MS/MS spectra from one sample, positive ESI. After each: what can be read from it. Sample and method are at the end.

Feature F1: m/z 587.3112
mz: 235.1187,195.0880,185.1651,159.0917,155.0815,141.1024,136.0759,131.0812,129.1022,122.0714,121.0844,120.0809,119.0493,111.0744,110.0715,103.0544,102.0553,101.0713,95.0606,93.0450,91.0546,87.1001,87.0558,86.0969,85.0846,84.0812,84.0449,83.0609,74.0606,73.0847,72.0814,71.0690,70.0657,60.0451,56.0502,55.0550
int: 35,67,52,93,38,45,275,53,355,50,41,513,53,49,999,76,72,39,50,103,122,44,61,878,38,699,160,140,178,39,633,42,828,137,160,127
label: -,-,C10H21N2O+,C10H11N2+,-,C7H13N2O+,C8H10NO+,C5H11N2O2+,C6H13N2O+,-,-,C8H10N+,C8H7O+,-,-,C8H7+,C4H8NO2+,-,C5H7N2+,C5H5N2+,C7H7+,-,C3H7N2O+,C5H12N+,-,C5H10N+,C4H6NO+,C4H7N2+,C3H8NO+,-,C4H10N+,-,C4H8N+,C2H6NO+,C3H6N+,C4H7+
Ion formula probably C28H48N2O9P+. This ion alone may not settle the call. Retention 345 s.

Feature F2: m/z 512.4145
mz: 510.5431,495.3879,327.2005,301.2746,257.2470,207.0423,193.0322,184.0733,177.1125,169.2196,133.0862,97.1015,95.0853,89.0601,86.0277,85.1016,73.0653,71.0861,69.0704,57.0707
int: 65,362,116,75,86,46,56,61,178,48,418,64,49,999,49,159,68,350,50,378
label: -,C26H55O8+ loss of NH3,C14H31O8+,-,C16H33O2+,-,-,-,C8H17O4+,-,C6H13O3+,C7H13+,C7H11+,C4H9O2+,-,C6H13+,C4H9O+,C5H11+,C5H9+,C4H9+
Tentatively Dodecylheptaglycol, CCCCCCCCCCCCOCCOCCOCCOCCOCCOCCOCCO or a related isomer (C26H54O8, [M+NH4]+). Class: Organooxygen compounds. Retention 227 s.
Candidates for C26H54O8 [M+NH4]+, with the chance of each: 32% Dodecylheptaglycol, CCCCCCCCCCCCOCCOCCOCCOCCOCCOCCOCCO; 68% none of these

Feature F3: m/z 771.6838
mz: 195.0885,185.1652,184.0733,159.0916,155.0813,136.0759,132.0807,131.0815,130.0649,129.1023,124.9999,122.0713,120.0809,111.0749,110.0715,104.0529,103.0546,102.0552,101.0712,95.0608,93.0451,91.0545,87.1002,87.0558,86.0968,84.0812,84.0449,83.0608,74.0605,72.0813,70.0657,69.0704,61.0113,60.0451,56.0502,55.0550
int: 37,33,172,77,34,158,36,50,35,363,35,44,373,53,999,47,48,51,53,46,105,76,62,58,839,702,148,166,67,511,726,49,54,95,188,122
By mass alone: 159.0916 C10H11N2+, 120.0809 C8H10N+, 110.0715 C5H8N3+, 102.0552 C4H8NO2+, 101.0712 C4H9N2O+, 93.0451 C5H5N2+, 91.0545 C7H7+, 87.0558 C3H7N2O+, 86.0968 C5H12N+, 84.0812 C5H10N+, 84.0449 C4H6NO+, 83.0608 C4H7N2+, 74.0605 C3H8NO+, 72.0813 C4H10N+, 70.0657 C4H8N+, 60.0451 C2H6NO+, 56.0502 C3H6N+, 55.0550 C4H7+. Often a marker: 120.0809 (phenylalanine immonium), 110.0715 (histidine immonium), 84.0812 (lysine or pipecolate immonium); isomers are possible. No confident formula. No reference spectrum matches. Retention 344 s.

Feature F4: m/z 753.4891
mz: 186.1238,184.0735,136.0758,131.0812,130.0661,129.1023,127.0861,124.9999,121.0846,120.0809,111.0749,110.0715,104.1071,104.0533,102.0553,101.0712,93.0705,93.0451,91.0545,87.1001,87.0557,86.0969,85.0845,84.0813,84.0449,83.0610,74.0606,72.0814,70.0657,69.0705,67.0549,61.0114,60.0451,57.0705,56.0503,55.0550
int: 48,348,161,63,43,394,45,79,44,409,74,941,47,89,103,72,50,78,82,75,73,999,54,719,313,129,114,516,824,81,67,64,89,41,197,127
By mass alone: 131.0812 C5H11N2O2+, 120.0809 C8H10N+, 110.0715 C5H8N3+, 102.0553 C4H8NO2+, 101.0712 C4H9N2O+, 93.0451 C5H5N2+, 91.0545 C7H7+, 87.0557 C3H7N2O+, 86.0969 C5H12N+, 84.0813 C5H10N+, 84.0449 C4H6NO+, 83.0610 C4H7N2+, 74.0606 C3H8NO+, 72.0814 C4H10N+, 70.0657 C4H8N+, 69.0705 C5H9+, 67.0549 C5H7+, 60.0451 C2H6NO+, 56.0503 C3H6N+, 55.0550 C4H7+. Often a marker: 120.0809 (phenylalanine immonium), 110.0715 (histidine immonium), 84.0813 (lysine or pipecolate immonium); isomers are possible. No confident formula. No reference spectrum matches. Retention 174 s.

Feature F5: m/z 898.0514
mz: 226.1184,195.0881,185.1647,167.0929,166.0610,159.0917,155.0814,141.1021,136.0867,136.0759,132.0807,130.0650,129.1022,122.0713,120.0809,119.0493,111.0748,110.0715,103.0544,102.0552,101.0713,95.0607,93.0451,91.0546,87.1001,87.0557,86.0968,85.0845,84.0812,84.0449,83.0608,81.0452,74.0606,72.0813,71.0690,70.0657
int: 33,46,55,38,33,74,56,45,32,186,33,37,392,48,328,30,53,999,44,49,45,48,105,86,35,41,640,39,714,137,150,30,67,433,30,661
By mass alone: 159.0917 C10H11N2+, 120.0809 C8H10N+, 110.0715 C5H8N3+, 93.0451 C5H5N2+, 91.0546 C7H7+, 86.0968 C5H12N+, 84.0812 C5H10N+, 84.0449 C4H6NO+, 83.0608 C4H7N2+, 74.0606 C3H8NO+, 72.0813 C4H10N+, 70.0657 C4H8N+. Often a marker: 120.0809 (phenylalanine immonium), 110.0715 (histidine immonium), 86.0968 (leucine or isoleucine immonium); isomers are possible. No confident formula. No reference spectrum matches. Retention 157 s.

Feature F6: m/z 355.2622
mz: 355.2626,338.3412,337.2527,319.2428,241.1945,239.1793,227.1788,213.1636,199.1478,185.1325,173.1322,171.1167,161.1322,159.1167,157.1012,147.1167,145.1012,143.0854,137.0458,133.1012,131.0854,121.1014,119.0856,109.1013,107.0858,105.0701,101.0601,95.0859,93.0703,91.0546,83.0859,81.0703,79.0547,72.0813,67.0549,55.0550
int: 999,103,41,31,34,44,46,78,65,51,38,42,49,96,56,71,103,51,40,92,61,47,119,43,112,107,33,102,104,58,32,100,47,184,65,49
label: C24H35O2+ precursor,-,C24H33O+ loss of H2O,C24H31+ loss of 2 H2O,C18H25+,C18H23+,-,C16H21+,C15H19+,C14H17+,C13H17+,C13H15+,C12H17+,C12H15+,C12H13+,C11H15+,C11H13+,C11H11+,-,C10H13+,C10H11+,C9H13+,C9H11+,C8H13+,C8H11+,C8H9+,C5H9O2+,C7H11+,C7H9+,C7H7+,C6H11+,C6H9+,C6H7+,-,C5H7+,C4H7+
Likely formula C24H38O4 ([M+H-2H2O]+, ion C24H35O2+). Class: Steroids and steroid derivatives. Retention 162 s.
Candidates for C24H38O4 [M+H-2H2O]+, with the chance of each: 23% Apocholic acid, CC(CCC(=O)O)C1CCC2=C3CCC4CC(O)CCC4(C)C3CC(O)C21C; 4% 7alpha,12alpha-Dihydroxy-5beta-chol-3-en-24-oic Acid, CC(CCC(=O)O)C1CCC2C3C(O)CC4C=CCCC4(C)C3CC(O)C12C; 73% none of these

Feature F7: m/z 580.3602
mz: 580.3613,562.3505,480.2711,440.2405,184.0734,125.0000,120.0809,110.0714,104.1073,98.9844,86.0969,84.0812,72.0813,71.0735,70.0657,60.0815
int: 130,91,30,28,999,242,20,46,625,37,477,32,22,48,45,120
label: C28H55NO9P+ precursor,C28H53NO8P+ loss of H2O,-,-,C5H15NO4P+,C2H6O4P+,-,-,C5H14NO+,-,C5H12N+,-,-,-,C4H8N+,C3H10N+
Likely formula C28H54NO9P ([M+H]+, ion C28H55NO9P+). Class: Glycerophospholipids. Retention 159 s.

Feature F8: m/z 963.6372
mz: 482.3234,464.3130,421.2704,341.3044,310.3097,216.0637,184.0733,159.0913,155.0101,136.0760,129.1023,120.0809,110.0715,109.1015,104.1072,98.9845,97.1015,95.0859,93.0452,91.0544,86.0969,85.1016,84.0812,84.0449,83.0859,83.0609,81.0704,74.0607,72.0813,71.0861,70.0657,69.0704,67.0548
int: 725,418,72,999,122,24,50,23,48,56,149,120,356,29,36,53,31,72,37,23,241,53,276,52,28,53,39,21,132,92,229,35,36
label: -,C23H47NO6P+,-,C21H41O3+,C20H40NO+,-,C5H15NO4P+,-,C3H8O5P+,C8H10NO+,C6H13N2O+,C8H10N+,-,-,-,H4O4P+,-,C7H11+,-,-,C5H12N+,C6H13+,C5H10N+,C4H6NO+,-,C4H7N2+,-,-,C4H10N+,C5H11+,C4H8N+,-,-
Ion formula C46H97N2O14P2+; adduct and structure open. A better scan would help confirm this. Retention 182 s.

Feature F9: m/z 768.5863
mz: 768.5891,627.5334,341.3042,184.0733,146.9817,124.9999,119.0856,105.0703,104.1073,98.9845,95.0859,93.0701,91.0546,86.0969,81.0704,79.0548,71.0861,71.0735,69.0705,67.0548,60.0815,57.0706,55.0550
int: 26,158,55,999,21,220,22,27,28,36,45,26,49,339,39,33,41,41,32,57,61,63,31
label: C44H83NO7P+ precursor,C41H71O4+,C21H41O3+,C5H15NO4P+,-,C2H6O4P+,-,-,-,-,C7H11+,-,C7H7+,C5H12N+,-,-,C5H11+,-,-,C5H7+,C3H10N+,C4H9+,-
Ion formula probably C44H83NO7P+. Class: Glycerophospholipids. Retention 285 s.

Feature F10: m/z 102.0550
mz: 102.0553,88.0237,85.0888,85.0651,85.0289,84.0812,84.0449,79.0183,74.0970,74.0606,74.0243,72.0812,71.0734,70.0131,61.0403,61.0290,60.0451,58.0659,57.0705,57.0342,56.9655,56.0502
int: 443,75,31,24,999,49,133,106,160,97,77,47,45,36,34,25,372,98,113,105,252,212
label: C4H8NO2+ precursor,-,-,-,C4H5O2+ loss of NH3,-,C4H6NO+ loss of H2O,-,-,C3H8NO+ loss of CO,C2H4NO2+ loss of C2H4,-,-,-,-,-,C2H6NO+ loss of C2H2O,C3H8N+ loss of CO2,-,C3H5O+ loss of CH3NO,-,C3H6N+ loss of CH2O2
Likely formula C4H7NO2 ([M+H]+, ion C4H8NO2+). Retention 166 s.
Candidates for C4H7NO2 [M+H]+, with the chance of each: 15% Acetoacetamide, CC(=O)CC(N)=O; 85% none of these

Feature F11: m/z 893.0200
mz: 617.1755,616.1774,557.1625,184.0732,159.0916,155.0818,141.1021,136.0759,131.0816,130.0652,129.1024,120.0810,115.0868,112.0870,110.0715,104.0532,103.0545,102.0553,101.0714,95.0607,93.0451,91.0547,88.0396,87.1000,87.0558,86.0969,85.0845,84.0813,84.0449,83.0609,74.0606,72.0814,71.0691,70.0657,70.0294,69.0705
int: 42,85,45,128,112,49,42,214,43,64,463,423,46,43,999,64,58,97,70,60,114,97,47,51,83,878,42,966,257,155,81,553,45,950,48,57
By mass alone: 159.0916 C10H11N2+, 130.0652 C9H8N+, 120.0810 C8H10N+, 110.0715 C5H8N3+, 103.0545 C8H7+, 102.0553 C4H8NO2+, 101.0714 C4H9N2O+, 95.0607 C5H7N2+, 93.0451 C5H5N2+, 91.0547 C7H7+, 87.0558 C3H7N2O+, 86.0969 C5H12N+, 84.0813 C5H10N+, 84.0449 C4H6NO+, 83.0609 C4H7N2+, 74.0606 C3H8NO+, 72.0814 C4H10N+, 70.0657 C4H8N+, 69.0705 C5H9+. Often a marker: 120.0810 (phenylalanine immonium), 110.0715 (histidine immonium), 84.0813 (lysine or pipecolate immonium); isomers are possible. No confident formula. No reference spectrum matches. Retention 169 s.

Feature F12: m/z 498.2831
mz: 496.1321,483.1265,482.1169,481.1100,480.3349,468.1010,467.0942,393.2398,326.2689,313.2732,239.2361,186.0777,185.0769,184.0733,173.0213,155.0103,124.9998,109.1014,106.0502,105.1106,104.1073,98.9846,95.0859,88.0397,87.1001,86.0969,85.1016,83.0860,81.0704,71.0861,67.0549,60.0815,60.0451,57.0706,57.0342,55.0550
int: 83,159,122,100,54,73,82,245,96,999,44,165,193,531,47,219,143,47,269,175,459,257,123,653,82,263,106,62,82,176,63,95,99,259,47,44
label: -,-,-,-,-,-,-,C19H38O6P+,C19H36NO3+,C19H37O3+,-,-,-,C5H15NO4P+,C3H10O6P+,C3H8O5P+,C2H6O4P+,C8H13+,C3H8NO3+,-,C5H14NO+,H4O4P+,C7H11+,C3H6NO2+,-,C5H12N+,C6H13+,C6H11+,C6H9+,C5H11+,C5H7+,C3H10N+,C2H6NO+,C4H9+,C3H5O+,C4H7+
Tentatively the lipid LPS 16:0 (C22H44NO9P, [M+H]+). Retention 187 s.

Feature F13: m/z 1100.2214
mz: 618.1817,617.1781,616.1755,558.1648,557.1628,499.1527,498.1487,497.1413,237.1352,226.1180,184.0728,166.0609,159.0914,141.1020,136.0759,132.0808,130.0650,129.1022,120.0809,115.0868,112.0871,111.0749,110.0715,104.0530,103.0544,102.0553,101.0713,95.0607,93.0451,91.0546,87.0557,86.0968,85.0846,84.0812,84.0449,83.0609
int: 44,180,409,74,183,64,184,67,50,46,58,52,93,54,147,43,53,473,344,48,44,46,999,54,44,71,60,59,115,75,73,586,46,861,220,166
By mass alone: 159.0914 C10H11N2+, 130.0650 C9H8N+, 120.0809 C8H10N+, 110.0715 C5H8N3+, 102.0553 C4H8NO2+, 101.0713 C4H9N2O+, 95.0607 C5H7N2+, 93.0451 C5H5N2+, 91.0546 C7H7+, 87.0557 C3H7N2O+, 86.0968 C5H12N+, 84.0812 C5H10N+, 84.0449 C4H6NO+, 83.0609 C4H7N2+. Often a marker: 120.0809 (phenylalanine immonium), 110.0715 (histidine immonium), 84.0812 (lysine or pipecolate immonium); isomers are possible. No confident formula. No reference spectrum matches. Retention 166 s.

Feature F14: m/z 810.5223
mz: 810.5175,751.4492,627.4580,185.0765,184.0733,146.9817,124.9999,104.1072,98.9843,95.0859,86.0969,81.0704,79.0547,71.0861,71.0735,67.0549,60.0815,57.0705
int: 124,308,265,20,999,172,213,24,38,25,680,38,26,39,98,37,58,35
label: -,-,-,-,-,C2H5NaO4P+,-,-,-,-,C5H12N+,-,-,-,-,-,C3H10N+,-
Ion formula probably C42H78NNaO10P+. Class: Glycerophospholipids. This ion alone may not settle the call. Retention 199 s.

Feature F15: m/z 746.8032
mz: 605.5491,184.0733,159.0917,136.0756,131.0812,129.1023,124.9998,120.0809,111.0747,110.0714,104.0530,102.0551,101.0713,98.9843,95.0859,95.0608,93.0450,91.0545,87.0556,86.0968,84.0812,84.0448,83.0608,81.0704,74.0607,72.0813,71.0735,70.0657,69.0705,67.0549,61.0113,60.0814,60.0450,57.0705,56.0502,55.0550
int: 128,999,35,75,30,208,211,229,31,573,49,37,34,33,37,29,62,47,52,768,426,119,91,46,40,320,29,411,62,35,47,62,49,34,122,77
By mass alone: 120.0809 C8H10N+, 110.0714 C5H8N3+, 93.0450 C5H5N2+, 87.0556 C3H7N2O+, 86.0968 C5H12N+, 84.0812 C5H10N+, 84.0448 C4H6NO+, 83.0608 C4H7N2+, 72.0813 C4H10N+, 70.0657 C4H8N+, 69.0705 C5H9+, 60.0814 C3H10N+, 56.0502 C3H6N+, 55.0550 C4H7+. Often a marker: 120.0809 (phenylalanine immonium), 110.0714 (histidine immonium), 84.0812 (lysine or pipecolate immonium); isomers are possible. No confident formula. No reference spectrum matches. Retention 345 s.

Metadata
Organism: Golden Syrian hamster
Acquired on: Q Exactive Plus
Preparation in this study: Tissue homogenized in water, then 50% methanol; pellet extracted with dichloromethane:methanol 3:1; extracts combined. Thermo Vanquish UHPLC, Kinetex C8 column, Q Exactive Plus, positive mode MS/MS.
Health: infected with Leishmania donovani
Method: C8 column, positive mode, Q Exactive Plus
Material: spleen
Treatment: no antibiotics
Project: Leishmania-8-13-2020-Hamster-liver-gut-spleen-positive
